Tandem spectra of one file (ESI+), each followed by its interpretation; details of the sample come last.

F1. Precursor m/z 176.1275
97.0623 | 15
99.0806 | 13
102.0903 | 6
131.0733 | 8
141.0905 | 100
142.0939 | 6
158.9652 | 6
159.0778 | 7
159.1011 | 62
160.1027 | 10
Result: Ion C8H18NO3+, likely [M+NH4]+ of C8H14O3; structure open. A better scan would help confirm this. Estimated probability 0.88. Retention time: 1.6 min.
Peak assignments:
159.1011 C8H15O3+ loss of NH3
141.0905 C8H13O2+ loss of H2O + NH3
99.0806 C6H11O+ loss of C2H7NO2

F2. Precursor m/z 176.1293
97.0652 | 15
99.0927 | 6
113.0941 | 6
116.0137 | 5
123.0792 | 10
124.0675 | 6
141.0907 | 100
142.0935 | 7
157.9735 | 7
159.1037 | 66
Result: Precursor loses NH3 to 159.1037. Fragments with one fitting formula: 99.0927 C5H11N2+. No confident formula. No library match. Retention time: 1.6 min.

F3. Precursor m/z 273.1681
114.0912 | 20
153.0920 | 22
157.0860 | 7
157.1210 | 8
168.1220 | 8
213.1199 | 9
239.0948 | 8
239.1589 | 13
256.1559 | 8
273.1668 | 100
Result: Tentative composition C12H26NaO5+. This ion alone may not settle the call. Retention time: 1.6 min.

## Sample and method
Source given for the study: Homo sapiens
Acquired on: maXis
Preparation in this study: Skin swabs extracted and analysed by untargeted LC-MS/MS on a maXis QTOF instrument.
Study design: Skin swabs from people with psoriasis and healthy volunteers were sampled at several body sites (leg, arm, back, hand) to map skin molecules. The design compares psoriasis with healthy skin and includes swab blanks, buffer blanks and QC mixes.
Study: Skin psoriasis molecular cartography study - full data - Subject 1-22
Keywords: Skin, Psoriasis
